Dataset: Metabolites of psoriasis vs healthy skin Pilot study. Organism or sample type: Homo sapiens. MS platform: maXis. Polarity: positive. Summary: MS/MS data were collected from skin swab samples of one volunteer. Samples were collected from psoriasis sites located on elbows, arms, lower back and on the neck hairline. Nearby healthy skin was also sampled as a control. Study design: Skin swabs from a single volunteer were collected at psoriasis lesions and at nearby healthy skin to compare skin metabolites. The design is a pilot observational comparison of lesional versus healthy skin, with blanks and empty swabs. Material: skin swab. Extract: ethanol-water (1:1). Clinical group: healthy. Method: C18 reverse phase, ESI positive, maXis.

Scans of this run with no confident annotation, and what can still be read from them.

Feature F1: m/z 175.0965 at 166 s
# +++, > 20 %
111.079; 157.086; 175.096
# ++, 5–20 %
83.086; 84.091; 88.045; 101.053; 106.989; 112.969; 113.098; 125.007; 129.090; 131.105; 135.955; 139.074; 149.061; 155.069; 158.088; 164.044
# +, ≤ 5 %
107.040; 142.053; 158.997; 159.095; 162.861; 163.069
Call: C8H15O4+; most likely C8H14O4 as [M+H]+. No structure assigned.

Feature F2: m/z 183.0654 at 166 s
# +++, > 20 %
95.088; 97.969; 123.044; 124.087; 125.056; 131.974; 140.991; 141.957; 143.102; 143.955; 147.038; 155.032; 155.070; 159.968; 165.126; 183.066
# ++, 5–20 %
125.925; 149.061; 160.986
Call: C9H11O4+; most likely C9H10O4 as [M+H]+. No structure assigned. Some main peaks are unassigned, so the spectrum may be mixed.

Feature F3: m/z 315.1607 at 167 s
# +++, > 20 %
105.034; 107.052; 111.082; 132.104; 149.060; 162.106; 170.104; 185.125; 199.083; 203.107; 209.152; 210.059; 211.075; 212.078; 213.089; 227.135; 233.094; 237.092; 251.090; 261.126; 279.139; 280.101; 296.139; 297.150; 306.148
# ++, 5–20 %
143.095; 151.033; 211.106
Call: Ion formula probably C19H23O4+. A better scan would help confirm this.

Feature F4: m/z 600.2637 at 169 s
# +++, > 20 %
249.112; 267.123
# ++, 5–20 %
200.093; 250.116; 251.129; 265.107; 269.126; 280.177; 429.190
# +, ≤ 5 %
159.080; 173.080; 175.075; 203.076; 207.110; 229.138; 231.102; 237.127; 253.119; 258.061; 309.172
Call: Likely Lyoniresinol 9'-glucoside, COc1cc(C2c3c(cc(OC)c(O)c3OC)CC(CO)C2COC2OC(CO)C(O)C(O)C2O)cc(OC)c1O or a close isomer (C28H38O13, [M+NH4]+). Likely class: Lignan glycosides.
Peak assignments: 159.080: C11H11O+; 173.080: C8H13O4+; 175.075: C11H11O2+; 200.093: C9H14NO4+; 231.102: C14H15O3+; 237.127: C17H17O+; 249.112: C14H17O4+; 258.061: C10H12NO7+; 265.107: C14H17O5+; 267.123: C14H19O5+
Ranked candidates for C28H38O13 [M+NH4]+: Lyoniresinol 9'-glucoside, COc1cc(C2c3c(cc(OC)c(O)c3OC)CC(CO)C2COC2OC(CO)C(O)C(O)C2O)cc(OC)c1O, p=32%; Lyoniresinol 9-glucoside, COc1cc(C2c3c(cc(OC)c(O)c3OC)CC(COC3OC(CO)C(O)C(O)C3O)C2CO)cc(OC)c1O, p=11%; COc1cc(C2c3c(cc(OC)c(OC)c3O)CC(COC3OC(CO)C(O)C(O)C3O)C2CO)cc(O)c1OC, p=4%; none of these, p=53%

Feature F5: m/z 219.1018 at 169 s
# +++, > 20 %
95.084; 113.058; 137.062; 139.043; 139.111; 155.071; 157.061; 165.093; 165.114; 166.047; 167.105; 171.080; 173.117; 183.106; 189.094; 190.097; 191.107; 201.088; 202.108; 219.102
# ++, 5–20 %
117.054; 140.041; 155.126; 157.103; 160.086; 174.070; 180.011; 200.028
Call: Ion formula probably C13H15O3+.

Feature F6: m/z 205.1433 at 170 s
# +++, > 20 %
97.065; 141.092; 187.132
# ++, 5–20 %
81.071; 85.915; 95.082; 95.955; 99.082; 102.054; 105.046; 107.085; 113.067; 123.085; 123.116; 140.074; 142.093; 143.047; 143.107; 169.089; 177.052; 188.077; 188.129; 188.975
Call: C10H21O4+; most likely C10H20O4 as [M+H]+. No structure assigned. A better scan would help confirm this.
Peak assignments: 81.071: C6H9+ loss of C4H12O4; 97.065: C6H9O+ loss of C4H12O3; 107.085: C8H11+ loss of C2H10O4; 123.116: C9H15+ loss of CH6O4; 141.092: C8H13O2+ loss of C2H8O2; 143.107: C8H15O2+ loss of C2H6O2; 187.132: C10H19O3+ loss of H2O

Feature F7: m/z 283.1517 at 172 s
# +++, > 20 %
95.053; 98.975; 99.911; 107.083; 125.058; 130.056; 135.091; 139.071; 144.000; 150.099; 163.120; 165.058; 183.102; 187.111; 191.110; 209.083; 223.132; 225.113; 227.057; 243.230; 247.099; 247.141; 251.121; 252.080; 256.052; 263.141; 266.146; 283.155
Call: By mass alone: 135.091 C8H11N2+.

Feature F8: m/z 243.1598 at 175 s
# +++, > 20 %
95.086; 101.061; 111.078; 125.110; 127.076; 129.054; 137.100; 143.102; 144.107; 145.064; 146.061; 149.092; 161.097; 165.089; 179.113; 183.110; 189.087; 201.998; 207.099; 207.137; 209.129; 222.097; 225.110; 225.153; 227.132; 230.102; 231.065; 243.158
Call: Precursor loses 2 H2O to 207.137. By mass alone: 95.086 C7H11+.

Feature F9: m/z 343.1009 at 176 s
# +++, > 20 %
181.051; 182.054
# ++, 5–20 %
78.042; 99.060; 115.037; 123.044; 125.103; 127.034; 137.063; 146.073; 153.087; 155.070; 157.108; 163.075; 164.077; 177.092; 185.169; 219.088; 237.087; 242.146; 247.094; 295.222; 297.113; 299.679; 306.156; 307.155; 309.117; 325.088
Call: Ion formula probably C15H19O9+. A better scan would help confirm this.

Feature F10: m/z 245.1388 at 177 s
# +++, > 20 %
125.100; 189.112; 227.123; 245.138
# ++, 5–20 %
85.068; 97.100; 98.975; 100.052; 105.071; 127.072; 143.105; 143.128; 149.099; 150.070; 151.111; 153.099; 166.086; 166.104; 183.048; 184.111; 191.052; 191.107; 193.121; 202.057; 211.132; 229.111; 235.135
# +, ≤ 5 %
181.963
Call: Ion formula C12H21O5+; adduct and structure open. A better scan would help confirm this.

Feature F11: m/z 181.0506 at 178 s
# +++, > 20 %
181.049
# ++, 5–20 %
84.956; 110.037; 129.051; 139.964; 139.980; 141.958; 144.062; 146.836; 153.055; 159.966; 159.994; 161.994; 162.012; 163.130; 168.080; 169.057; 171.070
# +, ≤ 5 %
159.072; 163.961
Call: Ion formula C9H9O4+; adduct and structure open. A better scan would help confirm this.

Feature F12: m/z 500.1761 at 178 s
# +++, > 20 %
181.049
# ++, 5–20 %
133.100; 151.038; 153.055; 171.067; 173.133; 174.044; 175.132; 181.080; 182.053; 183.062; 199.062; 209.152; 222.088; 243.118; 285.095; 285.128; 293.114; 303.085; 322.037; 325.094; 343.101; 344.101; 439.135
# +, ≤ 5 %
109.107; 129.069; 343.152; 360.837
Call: C22H30NO12+; most likely C22H26O12 as [M+NH4]+. No structure assigned. A better scan would help confirm this.
Peak assignments: 129.069: C10H9+; 133.100: C10H13+; 153.055: C8H9O3+; 173.133: C13H17+; 181.049: C9H9O4+; 199.062: C12H9NO2+•; 285.128: C21H17O+; 343.101: C15H19O9+ loss of C7H11NO3
Ranked candidates for C22H26O12 [M+NH4]+: 4-Hydroxy-2-methoxyphenol 1-O-(6-O-syringoyl)glucoside, COc1cc(O)ccc1OC1OC(COC(=O)c2cc(OC)c(O)c(OC)c2)C(O)C(O)C1O, p=31%; COc1ccc(OC2OC(COC(=O)c3cc(OC)c(O)c(OC)c3)C(O)C(O)C2O)c(O)c1, p=9%; COc1cc(OC2OC(COC(=O)c3cc(OC)c(O)c(OC)c3)C(O)C(O)C2O)ccc1O, p=6%; none of these, p=54%

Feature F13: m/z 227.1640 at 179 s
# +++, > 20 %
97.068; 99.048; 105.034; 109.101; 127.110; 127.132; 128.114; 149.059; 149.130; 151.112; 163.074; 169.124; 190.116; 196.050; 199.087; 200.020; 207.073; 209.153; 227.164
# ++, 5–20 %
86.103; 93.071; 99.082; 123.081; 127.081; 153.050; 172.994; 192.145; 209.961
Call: Ion formula C13H23O3+; adduct and structure open. Some main peaks are unassigned, so the spectrum may be mixed.

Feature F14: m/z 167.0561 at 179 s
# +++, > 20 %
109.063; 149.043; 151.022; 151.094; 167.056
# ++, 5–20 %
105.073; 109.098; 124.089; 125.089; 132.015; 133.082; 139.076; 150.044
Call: Ion formula probably C5H11O6+. A better scan would help confirm this.

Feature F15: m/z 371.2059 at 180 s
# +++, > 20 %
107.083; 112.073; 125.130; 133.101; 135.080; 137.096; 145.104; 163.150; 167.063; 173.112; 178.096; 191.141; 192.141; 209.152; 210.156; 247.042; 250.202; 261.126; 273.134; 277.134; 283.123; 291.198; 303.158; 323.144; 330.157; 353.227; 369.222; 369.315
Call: Ion formula probably C19H31O7+. Some main peaks are unassigned, so the spectrum may be mixed.

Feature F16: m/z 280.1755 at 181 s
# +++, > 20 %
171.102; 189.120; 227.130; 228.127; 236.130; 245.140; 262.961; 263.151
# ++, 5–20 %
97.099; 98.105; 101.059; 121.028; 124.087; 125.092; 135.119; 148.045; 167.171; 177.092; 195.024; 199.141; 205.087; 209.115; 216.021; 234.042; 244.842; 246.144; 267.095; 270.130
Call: Ion formula C12H26NO6+; adduct and structure open. A better scan would help confirm this. Some main peaks are unassigned, so the spectrum may be mixed.

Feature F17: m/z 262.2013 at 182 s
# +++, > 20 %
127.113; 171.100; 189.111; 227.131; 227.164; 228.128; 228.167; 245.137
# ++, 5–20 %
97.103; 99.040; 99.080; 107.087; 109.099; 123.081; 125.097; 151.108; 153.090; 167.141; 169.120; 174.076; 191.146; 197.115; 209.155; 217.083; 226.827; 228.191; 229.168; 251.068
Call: Ion formula probably C13H28NO4+. Some main peaks are unassigned, so the spectrum may be mixed.

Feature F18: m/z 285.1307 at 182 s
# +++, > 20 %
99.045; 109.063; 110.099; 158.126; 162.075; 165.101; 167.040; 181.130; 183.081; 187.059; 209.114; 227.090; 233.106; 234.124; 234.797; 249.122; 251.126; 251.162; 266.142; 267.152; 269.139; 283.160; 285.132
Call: Ion formula probably C12H22NaO6+. Another ion of the same compound would help confirm this.

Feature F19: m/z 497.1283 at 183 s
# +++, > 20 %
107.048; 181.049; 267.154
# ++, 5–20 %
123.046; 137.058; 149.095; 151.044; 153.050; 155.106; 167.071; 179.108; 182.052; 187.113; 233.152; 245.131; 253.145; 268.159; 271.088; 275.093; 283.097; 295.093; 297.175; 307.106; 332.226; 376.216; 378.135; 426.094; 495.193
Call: Ion formula probably C22H25O13+. A better scan would help confirm this.
